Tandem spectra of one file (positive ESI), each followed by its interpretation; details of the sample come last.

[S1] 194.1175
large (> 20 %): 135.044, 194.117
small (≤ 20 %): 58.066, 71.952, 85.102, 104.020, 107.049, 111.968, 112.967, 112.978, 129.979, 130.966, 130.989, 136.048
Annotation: C11H16NO2+; most likely C11H16NO2 as [M]+. No structure assigned. (p = 0.81). RT = 259 s.
Assigned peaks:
194.117: precursor
135.044: C8H7O2+ (loss of C3H9N)
58.066: C3H8N+
Possible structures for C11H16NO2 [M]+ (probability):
(4-carboxyphenyl)methyl-trimethylazanium, C[N+](C)(C)Cc1ccc(C(=O)O)cc1: 0.48
(3-carboxyphenyl)methyl-trimethylazanium, C[N+](C)(C)Cc1cccc(C(=O)O)c1: 0.03
none of these: 0.49

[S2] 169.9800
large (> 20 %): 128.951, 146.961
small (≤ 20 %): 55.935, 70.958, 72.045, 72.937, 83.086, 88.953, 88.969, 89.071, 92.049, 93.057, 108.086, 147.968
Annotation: Reads as inorganic or metal-containing ion. (p = 0.80). RT = 243 s

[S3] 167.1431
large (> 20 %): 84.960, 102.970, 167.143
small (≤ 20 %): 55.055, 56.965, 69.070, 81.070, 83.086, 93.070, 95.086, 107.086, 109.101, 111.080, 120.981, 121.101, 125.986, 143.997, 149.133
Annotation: The ion is C11H19O+. Some main peaks are unassigned, so the spectrum may be mixed. RT = 266 s

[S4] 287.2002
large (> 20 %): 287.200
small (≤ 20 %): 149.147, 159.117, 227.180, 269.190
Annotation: C19H27O2+; most likely C19H26O2 as [M+H]+. No structure assigned. (p = 0.77). RT = 254 s.
Assigned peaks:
287.200: precursor
269.190: C19H25O+ (loss of H2O)
227.180: C17H23+ (loss of C2H4O2)
159.117: C12H15+
Possible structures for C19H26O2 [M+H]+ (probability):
1 androstenedione, CC12CCC3C(CCC4CC(=O)C=CC43C)C1CCC2=O: 0.32
CCCCC1=C2C3=C(C)C(=O)CC3CC2(O)C2CCCC12: 0.05
Cc1ccc2c(c1)CCC1C(C)(CC(=O)O)CCCC21C: 0.05
none of these: 0.58

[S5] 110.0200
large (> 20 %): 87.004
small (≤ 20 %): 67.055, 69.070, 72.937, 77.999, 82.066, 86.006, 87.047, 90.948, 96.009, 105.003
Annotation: Probably not a sample metabolite as such: magnesium adduct ion, MgC2H4N3O+. This scan alone may not settle the call. (p = 0.90). RT = 268 s

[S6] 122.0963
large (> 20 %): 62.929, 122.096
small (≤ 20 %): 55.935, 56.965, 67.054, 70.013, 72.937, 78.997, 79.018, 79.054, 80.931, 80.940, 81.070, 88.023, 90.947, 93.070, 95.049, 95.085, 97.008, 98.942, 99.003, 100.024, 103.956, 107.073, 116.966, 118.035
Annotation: The ion is C8H12N+. This scan alone may not settle the call. RT = 246 s

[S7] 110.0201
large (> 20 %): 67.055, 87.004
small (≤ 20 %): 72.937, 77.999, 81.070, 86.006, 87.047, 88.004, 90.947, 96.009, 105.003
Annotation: Probably not a sample metabolite as such: magnesium adduct ion, MgC2H4N3O+. This scan alone may not settle the call. (p = 0.90). RT = 245 s

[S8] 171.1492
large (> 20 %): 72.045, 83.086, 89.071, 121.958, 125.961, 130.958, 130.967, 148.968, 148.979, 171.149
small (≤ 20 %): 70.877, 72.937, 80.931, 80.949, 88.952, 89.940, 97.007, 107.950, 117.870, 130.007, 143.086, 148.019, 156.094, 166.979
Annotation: C9H19N2O+; most likely C9H18N2O as [M+H]+. No structure assigned. RT = 245 s

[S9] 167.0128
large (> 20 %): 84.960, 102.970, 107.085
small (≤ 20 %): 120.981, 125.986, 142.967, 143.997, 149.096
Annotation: Reads as inorganic or metal-containing ion. (p = 0.80). RT = 244 s

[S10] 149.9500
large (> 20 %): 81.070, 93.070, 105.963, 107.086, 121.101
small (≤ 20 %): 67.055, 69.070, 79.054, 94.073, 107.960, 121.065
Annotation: Reads as inorganic or metal-containing ion. This scan alone may not settle the call. (p = 0.78). RT = 264 s

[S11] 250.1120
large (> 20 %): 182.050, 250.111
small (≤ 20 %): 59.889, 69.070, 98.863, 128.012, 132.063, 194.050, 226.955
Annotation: Tentatively N-(3-methylbut-2-enyl)-2-methylsulfanyl-7H-purin-6-amine, CSc1nc(NCC=C(C)C)c2[nH]cnc2n1 (C11H15N5S, [M+H]+). (p = 0.61). RT = 253 s.
Assigned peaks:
250.111: precursor
194.050: C7H8N5S+ (loss of C4H8)
182.050: C6H8N5S+ (loss of C5H8)
69.070: C5H9+
Possible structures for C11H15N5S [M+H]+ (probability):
N-(3-methylbut-2-enyl)-2-methylsulfanyl-7H-purin-6-amine, CSc1nc(NCC=C(C)C)c2[nH]cnc2n1: 0.61
none of these: 0.39

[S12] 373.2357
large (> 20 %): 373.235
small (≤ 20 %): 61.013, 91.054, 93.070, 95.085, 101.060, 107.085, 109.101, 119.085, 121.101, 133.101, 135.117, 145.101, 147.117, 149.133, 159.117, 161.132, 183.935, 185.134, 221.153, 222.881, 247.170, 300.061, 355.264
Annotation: Tentative composition C21H34NaO4+. (p = 0.50). RT = 248 s.
Assigned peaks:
373.235: precursor
221.153: C14H21O2+
161.132: C12H17+
159.117: C12H15+
149.133: C11H17+
147.117: C11H15+
145.101: C11H13+
135.117: C10H15+
133.101: C10H13+
121.101: C9H13+
119.085: C9H11+
109.101: C8H13+
107.085: C8H11+
101.060: C5H9O2+
95.085: C7H11+
93.070: C7H9+
91.054: C7H7+
Possible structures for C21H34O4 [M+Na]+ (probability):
Tetrahydrocorticosterone, CC12CC(O)C3C(CCC4CC(O)CCC43C)C1CCC2C(=O)CO: 0.38
none of these: 0.62

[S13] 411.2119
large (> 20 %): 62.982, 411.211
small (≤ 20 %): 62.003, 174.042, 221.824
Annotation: Tentative composition C24H31N2O2S+. This scan alone may not settle the call. RT = 245 s

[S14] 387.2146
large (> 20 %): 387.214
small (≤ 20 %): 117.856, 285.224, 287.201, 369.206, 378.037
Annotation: The ion is C21H32NaO5+. This scan alone may not settle the call. RT = 266 s

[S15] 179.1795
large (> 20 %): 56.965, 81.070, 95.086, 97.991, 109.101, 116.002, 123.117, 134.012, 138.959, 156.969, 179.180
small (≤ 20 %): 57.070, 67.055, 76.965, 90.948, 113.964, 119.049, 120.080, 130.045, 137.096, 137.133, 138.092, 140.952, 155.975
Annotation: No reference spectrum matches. Ranked ion formulas (unconfirmed): C13H23+ 0.59. Assuming C13H23+: main product ions: 137.133 C10H17+, 123.117 C9H15+, 109.101 C8H13+, 95.086 C7H11+, 81.070 C6H9+, 67.055 C5H7+, 57.070 C4H9+. Losses from the precursor: C4H8 to 123.117. RT = 249 s

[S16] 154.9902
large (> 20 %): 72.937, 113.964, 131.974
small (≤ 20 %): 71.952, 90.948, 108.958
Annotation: Reads as inorganic or metal-containing ion. (p = 0.80). RT = 260 s

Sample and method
Organism: Rattus
MS platform: Q Exactive
Preparation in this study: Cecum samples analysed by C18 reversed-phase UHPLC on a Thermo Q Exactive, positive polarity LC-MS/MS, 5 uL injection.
Sample metadata: method: C18 reversed-phase UHPLC, Q Exactive, positive mode; material: cecum
Project: SEED - Rat Cecum
